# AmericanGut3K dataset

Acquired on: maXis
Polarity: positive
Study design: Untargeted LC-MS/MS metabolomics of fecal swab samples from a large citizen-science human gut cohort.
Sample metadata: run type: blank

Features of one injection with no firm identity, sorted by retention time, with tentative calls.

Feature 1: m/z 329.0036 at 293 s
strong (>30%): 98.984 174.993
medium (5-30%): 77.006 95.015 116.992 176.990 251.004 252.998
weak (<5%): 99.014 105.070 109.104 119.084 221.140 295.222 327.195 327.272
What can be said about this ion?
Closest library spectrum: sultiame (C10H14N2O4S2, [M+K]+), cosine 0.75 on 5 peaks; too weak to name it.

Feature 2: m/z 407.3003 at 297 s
strong (>30%): 99.080 [C6H11O+] 157.122 [C9H17O2+]
medium (5-30%): 81.068 100.083 101.095 [C6H13O+] 115.076 117.092 [C6H13O2+] 175.132 [C9H19O3+] 215.163 [C12H23O3+] 251.184 [C12H27O5+] 407.296 [precursor]
weak (<5%): 97.064 158.124 331.249 337.216
What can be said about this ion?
C21H43O7+; most likely C21H42O7 as [M+H]+. No structure assigned. Likely class: Organooxygen compounds.
Chance of each structure for C21H42O7 [M+H]+: C=CCOCC(C)OCC(C)OCC(C)OCC(C)OCC(C)OCC(C)O 0.45; something else 0.55

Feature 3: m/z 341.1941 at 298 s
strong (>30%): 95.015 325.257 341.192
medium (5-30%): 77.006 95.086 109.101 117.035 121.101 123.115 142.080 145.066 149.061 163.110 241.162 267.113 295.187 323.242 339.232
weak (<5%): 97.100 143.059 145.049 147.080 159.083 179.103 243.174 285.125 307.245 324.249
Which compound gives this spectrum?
Low-mass fragments fit 121.101 C9H13+, 109.101 C8H13+, 95.086 C7H11+.

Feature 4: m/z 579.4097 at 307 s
strong (>30%): 115.075 [C6H11O2+]
medium (5-30%): 87.046 99.082 101.095 [C6H13O+] 116.080 117.091 [C6H13O2+] 173.116 [C9H17O3+] 175.137 231.158 [C12H23O4+] 249.110 [C14H17O4+] 269.111 279.235 577.333
weak (<5%): 79.053 147.102 [C7H15O3+] 189.109 205.085 [C12H13O3+] 218.050 234.173 237.097 [C9H17O7+] 259.205 [C18H27O+] 289.184 316.111 387.064 389.173 394.226 576.123 576.981
Annotation?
Tentative composition C30H59O10+.

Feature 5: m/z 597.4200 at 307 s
strong (>30%): 115.075 [C6H11O2+] 117.091 [C6H13O2+] 175.133 [C9H19O3+] 233.175 [C12H25O4+]
medium (5-30%): 99.081 [C6H11O+] 101.099 116.081 118.096 173.116 [C9H17O3+] 227.128 [C12H19O4+] 289.209 291.215 [C15H31O5+] 309.230
weak (<5%): 97.066 155.108 157.125 159.140 228.090 231.163 234.177 249.173 324.030 349.247 407.303 541.410 579.402 594.995 595.266
Best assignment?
C30H61O11+; most likely C30H60O11 as [M+H]+. No structure assigned. Likely class: Organooxygen compounds.

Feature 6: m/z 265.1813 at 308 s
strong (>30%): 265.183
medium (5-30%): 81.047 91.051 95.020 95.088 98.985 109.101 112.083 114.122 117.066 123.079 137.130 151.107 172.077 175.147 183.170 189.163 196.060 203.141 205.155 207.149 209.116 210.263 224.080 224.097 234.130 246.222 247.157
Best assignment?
Low-mass fragments fit 109.101 C8H13+.

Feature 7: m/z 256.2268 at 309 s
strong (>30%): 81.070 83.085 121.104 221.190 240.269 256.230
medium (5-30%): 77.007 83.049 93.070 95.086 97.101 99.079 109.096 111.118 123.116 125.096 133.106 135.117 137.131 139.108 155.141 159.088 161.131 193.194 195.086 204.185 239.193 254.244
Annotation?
Tentative composition C15H30NO2+.

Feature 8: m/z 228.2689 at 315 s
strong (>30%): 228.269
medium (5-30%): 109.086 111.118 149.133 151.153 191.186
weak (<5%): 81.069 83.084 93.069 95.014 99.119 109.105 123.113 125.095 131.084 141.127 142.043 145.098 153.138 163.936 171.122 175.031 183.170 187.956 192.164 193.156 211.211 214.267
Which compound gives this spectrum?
Unassigned.

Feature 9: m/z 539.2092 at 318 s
strong (>30%): 539.209 [precursor]
medium (5-30%): 195.062 [C8H12NaO4+] 281.100 367.136 453.172 [C20H30NaO10+ (C4H6O2 lost)]
weak (<5%): 103.019 113.060 [C6H9O2+] 121.100 [C9H13+] 170.102 189.109 197.181 215.019 [C8H7O7+] 227.054 [C10H11O6+] 260.122 261.120 279.198 282.098 324.133 325.200 [C18H29O5+] 368.141 371.110 399.059 412.125 454.163 465.012 536.833 537.076 537.263
Identity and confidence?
Tentative composition C24H36NaO12+.

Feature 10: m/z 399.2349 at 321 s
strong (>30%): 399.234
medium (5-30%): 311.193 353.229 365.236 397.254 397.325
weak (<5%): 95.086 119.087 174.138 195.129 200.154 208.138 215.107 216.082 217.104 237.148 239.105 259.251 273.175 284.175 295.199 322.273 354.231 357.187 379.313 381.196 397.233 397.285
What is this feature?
Mass differences fit C3H6 to 357.187, CH2O2 to 353.229. Low-mass fragments fit 95.086 C7H11+.

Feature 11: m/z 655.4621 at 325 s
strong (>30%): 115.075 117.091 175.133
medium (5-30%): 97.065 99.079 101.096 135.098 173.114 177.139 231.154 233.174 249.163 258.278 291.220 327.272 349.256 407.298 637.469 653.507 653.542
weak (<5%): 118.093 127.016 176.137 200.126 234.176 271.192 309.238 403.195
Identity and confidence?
Low-mass fragments fit 115.075 C6H11O2+, 101.096 C6H13O+, 97.065 C6H9O+.

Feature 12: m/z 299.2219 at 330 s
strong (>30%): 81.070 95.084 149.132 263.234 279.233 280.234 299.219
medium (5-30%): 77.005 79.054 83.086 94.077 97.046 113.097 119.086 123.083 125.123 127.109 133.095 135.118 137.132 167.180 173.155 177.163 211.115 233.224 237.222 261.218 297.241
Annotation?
Mass differences fit C5H8O4 to 167.180. Low-mass fragments fit 167.180 C12H23+, 149.132 C11H17+, 137.132 C10H17+, 83.086 C6H11+, 81.070 C6H9+, 79.054 C6H7+.

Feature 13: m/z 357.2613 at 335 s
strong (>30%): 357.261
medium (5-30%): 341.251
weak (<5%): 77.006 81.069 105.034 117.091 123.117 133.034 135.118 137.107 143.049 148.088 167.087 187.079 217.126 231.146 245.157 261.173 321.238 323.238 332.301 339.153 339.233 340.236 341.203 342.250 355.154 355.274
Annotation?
Mass differences fit 2 H2O to 321.238. Low-mass fragments fit 137.107 C8H13N2+, 123.117 C9H15+.

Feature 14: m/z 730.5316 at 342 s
strong (>30%): 115.075 [C6H11O2+] 730.531 [precursor]
medium (5-30%): 117.091 [C6H13O2+] 175.129 233.177 [C15H23NO+•]
weak (<5%): 87.046 101.101 114.026 118.094 129.053 171.133 173.118 [C9H17O3+] 210.158 217.073 262.990 291.217 [C15H31O5+] 325.106 328.235 349.248 351.050 402.249 429.189 455.896 467.359 [C24H51O8+] 541.380 581.462 [C31H65O9+] 619.234 713.507 [C36H73O13+ (NH3 lost)]
What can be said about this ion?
Tentative composition C36H76NO13+. This spectrum alone may not be enough to confirm it.

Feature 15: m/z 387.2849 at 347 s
strong (>30%): 117.091 [C6H13O2+] 175.134 [C12H17N+•] 233.176
medium (5-30%): 99.081 115.073 118.098 123.116 [C9H15+] 124.992 131.087 135.106 137.107 [C8H13N2+] 143.108 146.113 166.127 169.069 171.017 173.121 176.133 193.143 [C9H21O4+] 291.216 [C15H31O5+ (C5H8N2 lost)] 328.078 347.088 367.265 368.305 385.243
weak (<5%): 219.211 [C16H27+] 342.261 351.292
Annotation?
Tentative composition C20H39N2O5+. A better scan would help confirm this.
